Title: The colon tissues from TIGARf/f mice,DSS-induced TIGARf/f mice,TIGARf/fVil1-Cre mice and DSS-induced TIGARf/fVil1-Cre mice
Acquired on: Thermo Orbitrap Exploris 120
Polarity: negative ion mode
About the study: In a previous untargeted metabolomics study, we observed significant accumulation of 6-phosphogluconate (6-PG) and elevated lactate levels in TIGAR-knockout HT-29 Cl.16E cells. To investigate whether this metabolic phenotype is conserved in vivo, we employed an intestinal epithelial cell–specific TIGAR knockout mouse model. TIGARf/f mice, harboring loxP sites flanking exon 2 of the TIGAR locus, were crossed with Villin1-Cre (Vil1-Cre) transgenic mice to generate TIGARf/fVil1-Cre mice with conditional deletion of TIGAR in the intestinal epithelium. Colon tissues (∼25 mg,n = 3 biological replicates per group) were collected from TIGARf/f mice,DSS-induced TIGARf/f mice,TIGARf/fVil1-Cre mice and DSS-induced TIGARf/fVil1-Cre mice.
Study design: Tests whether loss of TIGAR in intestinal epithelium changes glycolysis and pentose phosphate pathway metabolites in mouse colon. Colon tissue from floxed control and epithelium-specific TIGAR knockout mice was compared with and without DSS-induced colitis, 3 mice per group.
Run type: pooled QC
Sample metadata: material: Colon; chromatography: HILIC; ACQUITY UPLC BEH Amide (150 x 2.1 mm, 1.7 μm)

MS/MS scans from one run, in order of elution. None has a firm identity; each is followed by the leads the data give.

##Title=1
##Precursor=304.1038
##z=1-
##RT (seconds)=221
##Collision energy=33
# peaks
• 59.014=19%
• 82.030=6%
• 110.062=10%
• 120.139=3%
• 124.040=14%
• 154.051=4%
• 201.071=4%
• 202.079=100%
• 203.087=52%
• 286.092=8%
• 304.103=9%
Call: Losses from the precursor: C6H12O6 to 124.040. Composition C12H18NO8-; not identified further. Another ion of the same compound would help confirm this. Some main peaks are unassigned, so the spectrum may be mixed.

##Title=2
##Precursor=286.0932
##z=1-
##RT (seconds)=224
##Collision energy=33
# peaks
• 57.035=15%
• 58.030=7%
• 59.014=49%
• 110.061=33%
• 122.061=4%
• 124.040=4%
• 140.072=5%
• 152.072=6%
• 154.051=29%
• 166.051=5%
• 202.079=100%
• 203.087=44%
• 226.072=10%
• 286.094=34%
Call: Losses from the precursor: C2H4O2 to 226.072, C5H8O4 to 154.051, C6H8O6 to 110.061. Main product ions: 154.051 C7H8NO3-, 110.061 C6H8NO-, 59.014 C2H3O2-, 57.035 C3H5O-. Composition C12H16NO7-; not identified further.

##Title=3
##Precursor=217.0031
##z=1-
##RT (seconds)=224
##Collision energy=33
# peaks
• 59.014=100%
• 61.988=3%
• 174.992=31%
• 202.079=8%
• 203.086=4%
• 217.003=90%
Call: Losses from the precursor: C2H2O to 174.992. Low-mass fragments fit 59.014 C2H3O2-.

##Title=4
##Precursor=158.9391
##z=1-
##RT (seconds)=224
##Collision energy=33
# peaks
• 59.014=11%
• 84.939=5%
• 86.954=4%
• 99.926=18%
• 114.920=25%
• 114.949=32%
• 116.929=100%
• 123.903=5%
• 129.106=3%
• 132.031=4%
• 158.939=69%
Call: Reads as inorganic or metal-containing ion.

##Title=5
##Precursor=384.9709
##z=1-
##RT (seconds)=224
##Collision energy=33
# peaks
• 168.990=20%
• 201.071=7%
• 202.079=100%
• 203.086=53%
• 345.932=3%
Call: Candidate ion formulas, none certain: C16H11Cl2O5S- (score 0.18, explains 71%).

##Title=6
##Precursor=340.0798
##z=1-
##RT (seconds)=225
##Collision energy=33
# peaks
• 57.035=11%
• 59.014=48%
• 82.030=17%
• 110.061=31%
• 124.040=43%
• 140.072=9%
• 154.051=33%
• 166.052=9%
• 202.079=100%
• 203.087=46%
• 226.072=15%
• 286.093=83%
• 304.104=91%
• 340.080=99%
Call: Losses from the precursor: HCl to 304.104. Low-mass fragments fit 154.051 C7H8NO3-, 124.040 C6H6NO2-, 110.061 C6H8NO-, 82.030 C4H4NO-, 59.014 C2H3O2-.

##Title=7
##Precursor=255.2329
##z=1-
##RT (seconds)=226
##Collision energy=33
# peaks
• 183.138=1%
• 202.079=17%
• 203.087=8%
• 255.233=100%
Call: C16H31O2-; most likely C16H32O2 as [M-H]-. No structure assigned.

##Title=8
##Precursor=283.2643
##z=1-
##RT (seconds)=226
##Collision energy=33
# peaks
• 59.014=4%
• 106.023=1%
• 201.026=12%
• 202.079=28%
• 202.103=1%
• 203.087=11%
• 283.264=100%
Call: C18H35O2-; most likely C18H36O2 as [M-H]-. No structure assigned.

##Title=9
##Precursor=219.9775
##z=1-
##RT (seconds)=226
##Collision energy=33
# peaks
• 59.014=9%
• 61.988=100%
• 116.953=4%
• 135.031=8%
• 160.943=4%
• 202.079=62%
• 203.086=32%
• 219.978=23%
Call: Low-mass fragments fit 59.014 C2H3O2-.

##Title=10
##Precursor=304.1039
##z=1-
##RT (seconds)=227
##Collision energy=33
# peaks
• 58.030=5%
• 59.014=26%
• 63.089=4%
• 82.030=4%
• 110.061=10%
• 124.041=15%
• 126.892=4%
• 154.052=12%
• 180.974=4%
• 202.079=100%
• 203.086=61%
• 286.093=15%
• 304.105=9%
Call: Losses from the precursor: H2O to 286.093, C6H12O6 to 124.041. Composition C12H18NO8-; not identified further. Another ion of the same compound would help confirm this. Some main peaks are unassigned, so the spectrum may be mixed.

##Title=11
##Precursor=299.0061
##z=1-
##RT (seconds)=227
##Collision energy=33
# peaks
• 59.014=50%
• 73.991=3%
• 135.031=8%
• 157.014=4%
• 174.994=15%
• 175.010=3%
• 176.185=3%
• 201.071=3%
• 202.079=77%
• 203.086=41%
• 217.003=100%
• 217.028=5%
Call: Low-mass fragments fit 59.014 C2H3O2-.

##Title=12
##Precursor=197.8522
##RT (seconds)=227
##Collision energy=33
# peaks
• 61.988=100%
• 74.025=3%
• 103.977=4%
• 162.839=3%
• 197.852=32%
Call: Reads as inorganic or metal-containing ion.

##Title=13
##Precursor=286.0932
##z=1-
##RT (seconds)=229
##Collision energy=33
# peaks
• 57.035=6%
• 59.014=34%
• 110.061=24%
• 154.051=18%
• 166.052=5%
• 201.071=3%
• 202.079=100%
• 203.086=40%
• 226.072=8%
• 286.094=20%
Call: Losses from the precursor: C5H8O4 to 154.051, C6H8O6 to 110.061. Fragments: 226.072 C10H12NO5-, 154.051 C7H8NO3-, 110.061 C6H8NO-, 59.014 C2H3O2-. C12H16NO7-; most likely C12H17NO7 as [M-H]-. No structure assigned. Some main peaks are unassigned, so the spectrum may be mixed.

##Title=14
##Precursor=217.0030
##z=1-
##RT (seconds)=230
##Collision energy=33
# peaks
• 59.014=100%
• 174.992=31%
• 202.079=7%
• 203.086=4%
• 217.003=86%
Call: Losses from the precursor: C2H2O to 174.992. Low-mass fragments fit 59.014 C2H3O2-.

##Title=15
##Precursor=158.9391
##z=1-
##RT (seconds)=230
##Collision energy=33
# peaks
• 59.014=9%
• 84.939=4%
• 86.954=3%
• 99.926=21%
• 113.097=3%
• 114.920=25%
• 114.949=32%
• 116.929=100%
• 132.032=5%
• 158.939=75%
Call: Reads as inorganic or metal-containing ion.

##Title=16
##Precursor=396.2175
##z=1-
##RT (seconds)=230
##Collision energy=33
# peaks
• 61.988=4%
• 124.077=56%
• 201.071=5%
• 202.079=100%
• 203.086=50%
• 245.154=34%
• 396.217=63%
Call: Candidate ion formulas, none certain: C24H30NO4- (score 0.86, explains 96%). Top candidate: [M-H]- of C24H31NO4. Assuming C24H30NO4-: peaks explained: 245.154 C16H21O2-, 201.071 C16H9-, 124.077 C7H10NO-.

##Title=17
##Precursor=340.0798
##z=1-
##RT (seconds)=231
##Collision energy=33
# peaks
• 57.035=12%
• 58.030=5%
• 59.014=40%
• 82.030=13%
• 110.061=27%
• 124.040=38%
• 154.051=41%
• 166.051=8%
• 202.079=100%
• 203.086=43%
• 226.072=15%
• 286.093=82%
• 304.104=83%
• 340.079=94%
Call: Losses from the precursor: HCl to 304.104. Low-mass fragments fit 154.051 C7H8NO3-, 124.040 C6H6NO2-, 110.061 C6H8NO-, 82.030 C4H4NO-, 59.014 C2H3O2-.

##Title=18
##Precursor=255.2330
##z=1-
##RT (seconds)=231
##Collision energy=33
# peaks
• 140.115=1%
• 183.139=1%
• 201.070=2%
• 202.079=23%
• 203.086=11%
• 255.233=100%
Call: C16H31O2-; most likely C16H32O2 as [M-H]-. No structure assigned.

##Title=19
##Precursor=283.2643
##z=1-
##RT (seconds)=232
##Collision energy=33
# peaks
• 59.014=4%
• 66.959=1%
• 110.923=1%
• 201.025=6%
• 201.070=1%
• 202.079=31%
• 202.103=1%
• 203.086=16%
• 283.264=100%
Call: C18H35O2-; most likely C18H36O2 as [M-H]-. No structure assigned.

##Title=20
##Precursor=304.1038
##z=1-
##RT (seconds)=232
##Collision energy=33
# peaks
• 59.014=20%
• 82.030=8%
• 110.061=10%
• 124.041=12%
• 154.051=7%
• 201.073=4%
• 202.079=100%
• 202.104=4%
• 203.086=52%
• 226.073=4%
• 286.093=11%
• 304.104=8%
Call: Losses from the precursor: H2O to 286.093, C6H12O6 to 124.041. Composition C12H18NO8-; not identified further. Another ion of the same compound would help confirm this. Some main peaks are unassigned, so the spectrum may be mixed.

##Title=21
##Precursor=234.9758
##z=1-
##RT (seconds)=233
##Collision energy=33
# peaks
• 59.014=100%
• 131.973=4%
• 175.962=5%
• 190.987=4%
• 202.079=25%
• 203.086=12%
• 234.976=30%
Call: Low-mass fragments fit 59.014 C2H3O2-. Candidate ion formulas, none certain: C6H4ClN2O6- (score 0.08, explains 51%).

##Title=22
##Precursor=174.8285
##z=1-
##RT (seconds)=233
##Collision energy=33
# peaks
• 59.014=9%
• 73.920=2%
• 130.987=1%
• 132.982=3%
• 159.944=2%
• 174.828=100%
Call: Reads as inorganic or metal-containing ion.

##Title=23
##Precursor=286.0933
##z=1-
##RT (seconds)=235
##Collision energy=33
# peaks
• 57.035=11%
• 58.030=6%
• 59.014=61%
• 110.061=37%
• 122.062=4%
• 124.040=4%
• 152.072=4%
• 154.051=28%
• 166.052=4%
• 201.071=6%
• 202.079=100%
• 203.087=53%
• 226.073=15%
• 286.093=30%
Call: Losses from the precursor: C2H4O2 to 226.073, C5H8O4 to 154.051, C6H8O6 to 110.061. Main product ions: 110.061 C6H8NO-, 59.014 C2H3O2-. Composition C12H16NO7-; not identified further.

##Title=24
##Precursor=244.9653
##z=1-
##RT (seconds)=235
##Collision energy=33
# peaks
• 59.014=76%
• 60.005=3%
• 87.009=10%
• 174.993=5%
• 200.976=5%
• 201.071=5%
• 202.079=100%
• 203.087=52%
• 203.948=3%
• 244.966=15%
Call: Unassigned.

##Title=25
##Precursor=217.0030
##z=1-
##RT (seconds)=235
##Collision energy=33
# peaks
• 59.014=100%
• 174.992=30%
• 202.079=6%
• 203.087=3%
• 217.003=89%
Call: Losses from the precursor: C2H2O to 174.992. Low-mass fragments fit 59.014 C2H3O2-. Candidate ion formulas, none certain: C4H11O6P2- (score 0.09, explains 52%).

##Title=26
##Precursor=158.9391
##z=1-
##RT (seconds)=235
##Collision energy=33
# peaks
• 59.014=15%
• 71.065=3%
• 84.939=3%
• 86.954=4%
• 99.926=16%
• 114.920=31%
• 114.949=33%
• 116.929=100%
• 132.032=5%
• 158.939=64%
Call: Reads as inorganic or metal-containing ion.

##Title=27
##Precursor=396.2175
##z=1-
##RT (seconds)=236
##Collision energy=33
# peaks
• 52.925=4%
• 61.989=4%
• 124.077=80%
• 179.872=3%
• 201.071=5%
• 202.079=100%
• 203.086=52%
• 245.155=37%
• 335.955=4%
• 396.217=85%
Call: Candidate ion formulas, none certain: C24H30NO4- (score 0.87, explains 87%). Top candidate: [M-H]- of C24H31NO4. Assuming C24H30NO4-: fragments: 245.155 C16H21O2-, 201.071 C16H9-, 124.077 C7H10NO-.

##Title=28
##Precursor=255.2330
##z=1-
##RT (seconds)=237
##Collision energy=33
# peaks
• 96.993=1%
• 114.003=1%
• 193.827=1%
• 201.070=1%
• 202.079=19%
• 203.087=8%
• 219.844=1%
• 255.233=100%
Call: C16H31O2-; most likely C16H32O2 as [M-H]-. No structure assigned.

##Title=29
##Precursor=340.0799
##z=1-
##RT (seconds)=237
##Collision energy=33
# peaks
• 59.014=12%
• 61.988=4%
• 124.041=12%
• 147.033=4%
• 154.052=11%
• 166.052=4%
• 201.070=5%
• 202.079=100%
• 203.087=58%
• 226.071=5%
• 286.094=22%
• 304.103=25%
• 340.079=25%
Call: Losses from the precursor: HCl to 304.103. Low-mass fragments fit 124.041 C6H6NO2-, 59.014 C2H3O2-.
